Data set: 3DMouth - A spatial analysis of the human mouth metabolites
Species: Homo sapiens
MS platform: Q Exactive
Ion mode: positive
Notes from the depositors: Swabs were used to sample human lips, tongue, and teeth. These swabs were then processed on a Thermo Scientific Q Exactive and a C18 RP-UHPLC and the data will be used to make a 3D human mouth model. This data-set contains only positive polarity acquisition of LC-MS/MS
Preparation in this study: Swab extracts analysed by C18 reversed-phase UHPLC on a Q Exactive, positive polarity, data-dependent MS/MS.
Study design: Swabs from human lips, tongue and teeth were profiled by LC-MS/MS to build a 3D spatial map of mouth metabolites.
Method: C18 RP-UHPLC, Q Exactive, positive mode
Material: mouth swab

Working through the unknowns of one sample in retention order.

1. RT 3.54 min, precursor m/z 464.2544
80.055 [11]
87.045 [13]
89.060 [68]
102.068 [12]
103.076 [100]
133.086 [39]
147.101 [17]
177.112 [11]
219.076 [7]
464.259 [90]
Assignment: Small ions: 89.060 C4H9O2+, 87.045 C4H7O2+. Often a marker: 89.060 (polyethylene glycol unit); isomers are possible.

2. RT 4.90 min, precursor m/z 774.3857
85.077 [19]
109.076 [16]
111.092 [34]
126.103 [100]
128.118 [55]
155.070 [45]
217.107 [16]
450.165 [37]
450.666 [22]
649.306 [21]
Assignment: Ion formula probably C45H52N5O7+.
Annotated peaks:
  m/z 85.077 C4H9N2+
  m/z 109.076 C6H9N2+
  m/z 111.092 C6H11N2+
  m/z 126.103 C6H12N3+
  m/z 128.118 C6H14N3+

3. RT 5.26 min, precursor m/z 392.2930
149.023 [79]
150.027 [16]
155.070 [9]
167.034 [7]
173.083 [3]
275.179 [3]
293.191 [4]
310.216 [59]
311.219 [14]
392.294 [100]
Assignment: Ranked ion formulas (unconfirmed): C20H43NO4P+, score 0.17.

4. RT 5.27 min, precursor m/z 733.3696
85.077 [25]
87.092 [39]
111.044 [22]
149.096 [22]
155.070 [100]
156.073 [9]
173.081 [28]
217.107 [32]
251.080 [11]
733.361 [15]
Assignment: Small ions: 87.092 C4H11N2+, 85.077 C4H9N2+.

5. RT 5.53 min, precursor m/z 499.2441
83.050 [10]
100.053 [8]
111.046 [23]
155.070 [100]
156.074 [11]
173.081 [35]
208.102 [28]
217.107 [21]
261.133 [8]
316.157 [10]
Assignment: Small ions: 111.046 C6H7O2+. Ranked ion formulas (unconfirmed): C27H35N2O7+, score 0.10.

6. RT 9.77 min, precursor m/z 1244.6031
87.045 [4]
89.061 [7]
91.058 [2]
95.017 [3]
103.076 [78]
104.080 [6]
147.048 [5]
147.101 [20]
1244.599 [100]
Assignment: Small ions: 89.061 C4H9O2+, 87.045 C4H7O2+.
